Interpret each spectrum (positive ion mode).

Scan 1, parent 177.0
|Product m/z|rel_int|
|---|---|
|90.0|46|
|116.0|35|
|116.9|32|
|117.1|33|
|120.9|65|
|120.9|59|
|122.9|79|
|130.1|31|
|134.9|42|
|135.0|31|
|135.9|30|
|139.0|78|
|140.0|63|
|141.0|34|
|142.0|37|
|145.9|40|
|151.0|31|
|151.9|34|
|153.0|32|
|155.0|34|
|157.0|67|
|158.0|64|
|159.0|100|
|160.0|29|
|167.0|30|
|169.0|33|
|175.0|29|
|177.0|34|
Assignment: Reads as inorganic or metal-containing ion. (p = 0.65). Eluted at 121 s.

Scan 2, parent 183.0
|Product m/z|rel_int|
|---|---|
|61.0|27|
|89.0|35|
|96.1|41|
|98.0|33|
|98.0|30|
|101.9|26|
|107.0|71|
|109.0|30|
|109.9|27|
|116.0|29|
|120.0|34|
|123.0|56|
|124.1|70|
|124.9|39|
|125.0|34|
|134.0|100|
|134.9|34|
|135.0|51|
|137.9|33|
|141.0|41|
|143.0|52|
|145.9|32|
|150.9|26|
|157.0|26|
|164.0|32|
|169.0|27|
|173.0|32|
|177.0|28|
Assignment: Reads as inorganic or metal-containing ion. (p = 0.65). Eluted at 122 s.

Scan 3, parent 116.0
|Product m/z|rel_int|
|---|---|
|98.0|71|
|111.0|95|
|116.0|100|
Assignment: Reads as inorganic or metal-containing ion. (p = 0.80). Eluted at 123 s.

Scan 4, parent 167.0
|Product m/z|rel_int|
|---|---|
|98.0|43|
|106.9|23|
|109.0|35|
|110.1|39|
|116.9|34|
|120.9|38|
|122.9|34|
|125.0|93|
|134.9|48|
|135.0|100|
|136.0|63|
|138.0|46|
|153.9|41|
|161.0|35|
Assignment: Reads as inorganic or metal-containing ion. (p = 0.65). Eluted at 130 s.

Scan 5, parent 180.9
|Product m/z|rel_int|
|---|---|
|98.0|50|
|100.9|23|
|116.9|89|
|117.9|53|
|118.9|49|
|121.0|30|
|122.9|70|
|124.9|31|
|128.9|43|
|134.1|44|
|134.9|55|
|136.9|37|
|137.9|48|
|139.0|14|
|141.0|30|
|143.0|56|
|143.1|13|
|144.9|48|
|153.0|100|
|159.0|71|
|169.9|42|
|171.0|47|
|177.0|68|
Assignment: Reads as inorganic or metal-containing ion. (p = 0.65). Eluted at 131 s.

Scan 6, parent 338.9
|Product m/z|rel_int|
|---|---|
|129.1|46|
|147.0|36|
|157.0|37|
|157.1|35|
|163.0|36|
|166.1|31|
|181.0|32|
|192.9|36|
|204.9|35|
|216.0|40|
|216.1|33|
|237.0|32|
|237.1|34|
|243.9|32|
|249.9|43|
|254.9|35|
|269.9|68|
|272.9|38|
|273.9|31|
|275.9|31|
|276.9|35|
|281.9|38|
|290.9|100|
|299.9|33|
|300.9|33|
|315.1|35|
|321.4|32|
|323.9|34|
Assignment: Reads as inorganic or metal-containing ion. (p = 0.65). Eluted at 132 s.

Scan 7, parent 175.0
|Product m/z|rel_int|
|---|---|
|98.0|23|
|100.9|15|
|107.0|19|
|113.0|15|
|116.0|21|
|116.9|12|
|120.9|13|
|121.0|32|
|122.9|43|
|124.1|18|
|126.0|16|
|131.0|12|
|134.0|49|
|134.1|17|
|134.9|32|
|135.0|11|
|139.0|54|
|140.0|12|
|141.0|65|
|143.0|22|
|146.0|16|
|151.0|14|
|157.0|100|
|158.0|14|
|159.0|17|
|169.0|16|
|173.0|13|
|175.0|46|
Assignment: Reads as inorganic or metal-containing ion. (p = 0.65). Eluted at 133 s.

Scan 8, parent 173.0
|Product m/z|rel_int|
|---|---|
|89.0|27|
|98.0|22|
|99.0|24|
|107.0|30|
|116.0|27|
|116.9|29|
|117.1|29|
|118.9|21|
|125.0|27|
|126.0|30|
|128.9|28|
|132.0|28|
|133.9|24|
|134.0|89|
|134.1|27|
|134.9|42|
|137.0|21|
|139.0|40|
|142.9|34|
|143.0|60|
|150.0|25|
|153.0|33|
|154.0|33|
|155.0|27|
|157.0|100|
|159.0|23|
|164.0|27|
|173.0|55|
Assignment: Reads as inorganic or metal-containing ion. (p = 0.65). Eluted at 135 s.

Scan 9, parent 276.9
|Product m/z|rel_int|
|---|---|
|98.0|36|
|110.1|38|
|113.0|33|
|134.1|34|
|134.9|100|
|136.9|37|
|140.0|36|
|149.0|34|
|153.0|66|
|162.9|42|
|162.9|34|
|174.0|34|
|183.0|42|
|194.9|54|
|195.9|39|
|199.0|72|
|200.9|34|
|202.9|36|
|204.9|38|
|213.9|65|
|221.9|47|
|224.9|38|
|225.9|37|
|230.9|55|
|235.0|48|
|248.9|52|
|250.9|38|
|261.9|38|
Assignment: Reads as inorganic or metal-containing ion. (p = 0.65). Eluted at 141 s.

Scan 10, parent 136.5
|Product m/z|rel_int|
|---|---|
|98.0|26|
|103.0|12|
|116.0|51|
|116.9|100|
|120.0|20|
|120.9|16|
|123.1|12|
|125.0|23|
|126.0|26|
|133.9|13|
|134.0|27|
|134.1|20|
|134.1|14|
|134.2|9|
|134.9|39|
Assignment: Reads as inorganic or metal-containing ion. A better scan would help confirm this. (p = 0.66). Eluted at 141 s.

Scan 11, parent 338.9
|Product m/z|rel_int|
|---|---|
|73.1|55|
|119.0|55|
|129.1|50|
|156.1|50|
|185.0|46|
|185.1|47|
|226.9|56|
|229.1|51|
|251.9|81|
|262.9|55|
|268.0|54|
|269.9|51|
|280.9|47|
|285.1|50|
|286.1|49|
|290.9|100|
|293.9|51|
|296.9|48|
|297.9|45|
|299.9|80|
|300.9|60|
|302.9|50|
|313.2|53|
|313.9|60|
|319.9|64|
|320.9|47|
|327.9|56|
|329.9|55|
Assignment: Reads as inorganic or metal-containing ion. (p = 0.65). Eluted at 142 s.

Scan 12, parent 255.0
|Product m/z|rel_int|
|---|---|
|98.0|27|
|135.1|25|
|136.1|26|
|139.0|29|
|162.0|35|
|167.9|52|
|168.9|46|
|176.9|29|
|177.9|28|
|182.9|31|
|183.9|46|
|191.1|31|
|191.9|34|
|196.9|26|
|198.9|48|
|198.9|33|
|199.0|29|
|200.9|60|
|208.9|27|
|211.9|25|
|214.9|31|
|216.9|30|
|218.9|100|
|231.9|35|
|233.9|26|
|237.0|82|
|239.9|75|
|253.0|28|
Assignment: Reads as inorganic or metal-containing ion. (p = 0.65). Eluted at 144 s.

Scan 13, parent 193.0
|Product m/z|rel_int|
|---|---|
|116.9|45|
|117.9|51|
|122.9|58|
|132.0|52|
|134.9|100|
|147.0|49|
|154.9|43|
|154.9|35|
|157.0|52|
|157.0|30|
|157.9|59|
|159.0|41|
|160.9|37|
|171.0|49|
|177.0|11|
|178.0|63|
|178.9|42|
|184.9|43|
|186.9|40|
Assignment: Reads as inorganic or metal-containing ion. (p = 0.65). Eluted at 144 s.

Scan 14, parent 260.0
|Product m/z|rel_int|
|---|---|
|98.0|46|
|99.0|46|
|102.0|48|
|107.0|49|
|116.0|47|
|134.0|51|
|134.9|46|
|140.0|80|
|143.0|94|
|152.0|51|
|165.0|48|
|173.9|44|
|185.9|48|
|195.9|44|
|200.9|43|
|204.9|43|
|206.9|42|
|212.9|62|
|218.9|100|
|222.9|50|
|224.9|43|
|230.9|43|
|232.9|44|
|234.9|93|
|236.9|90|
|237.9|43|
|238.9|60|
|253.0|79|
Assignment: Reads as inorganic or metal-containing ion. (p = 0.65). Eluted at 144 s.

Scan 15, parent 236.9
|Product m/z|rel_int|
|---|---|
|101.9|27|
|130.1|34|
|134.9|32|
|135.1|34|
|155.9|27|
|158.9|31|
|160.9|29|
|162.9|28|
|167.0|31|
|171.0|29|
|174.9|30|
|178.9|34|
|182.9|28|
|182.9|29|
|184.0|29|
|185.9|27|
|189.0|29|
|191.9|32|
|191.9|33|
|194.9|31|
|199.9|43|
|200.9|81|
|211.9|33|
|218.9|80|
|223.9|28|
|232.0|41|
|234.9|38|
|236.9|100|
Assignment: Reads as inorganic or metal-containing ion. (p = 0.65). Eluted at 147 s.

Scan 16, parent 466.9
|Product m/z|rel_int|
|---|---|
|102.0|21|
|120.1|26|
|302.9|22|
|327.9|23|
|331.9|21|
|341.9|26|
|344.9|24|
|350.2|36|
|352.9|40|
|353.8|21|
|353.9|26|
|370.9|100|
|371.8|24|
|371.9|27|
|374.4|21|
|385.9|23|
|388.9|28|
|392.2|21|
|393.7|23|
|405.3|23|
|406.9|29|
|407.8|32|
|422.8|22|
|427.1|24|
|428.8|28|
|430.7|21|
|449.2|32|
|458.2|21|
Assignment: Reads as inorganic or metal-containing ion. (p = 0.65). Eluted at 148 s.

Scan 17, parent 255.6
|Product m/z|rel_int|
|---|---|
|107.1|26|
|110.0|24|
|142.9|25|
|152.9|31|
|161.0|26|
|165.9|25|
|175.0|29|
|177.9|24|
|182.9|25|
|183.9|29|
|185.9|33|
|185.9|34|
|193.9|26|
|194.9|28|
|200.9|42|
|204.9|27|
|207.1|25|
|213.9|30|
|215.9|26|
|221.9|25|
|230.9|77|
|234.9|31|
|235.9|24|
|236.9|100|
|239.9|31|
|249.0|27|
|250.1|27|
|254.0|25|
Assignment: Reads as inorganic or metal-containing ion. (p = 0.65). Eluted at 151 s.

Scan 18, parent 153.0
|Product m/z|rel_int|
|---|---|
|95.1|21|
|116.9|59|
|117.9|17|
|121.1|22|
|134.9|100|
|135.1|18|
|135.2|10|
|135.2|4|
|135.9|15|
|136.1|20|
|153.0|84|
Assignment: Reads as inorganic or metal-containing ion. (p = 0.80). Eluted at 152 s.

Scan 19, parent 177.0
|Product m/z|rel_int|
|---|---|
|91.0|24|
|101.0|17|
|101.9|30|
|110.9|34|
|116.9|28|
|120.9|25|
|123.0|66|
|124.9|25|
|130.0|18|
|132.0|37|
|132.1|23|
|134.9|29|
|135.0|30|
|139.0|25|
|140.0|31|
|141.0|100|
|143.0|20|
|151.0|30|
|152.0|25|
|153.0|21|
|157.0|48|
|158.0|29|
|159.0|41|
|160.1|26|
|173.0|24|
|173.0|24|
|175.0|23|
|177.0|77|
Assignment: Reads as inorganic or metal-containing ion. (p = 0.65). Eluted at 154 s.

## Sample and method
Organism or sample type: Homo sapiens
Instrument: maXis
Run details: material: sputum; clinical group: cystic fibrosis; extract: ethyl acetate then methanol; method: maXis qTOF, positive mode
Project: 4y longitudinal
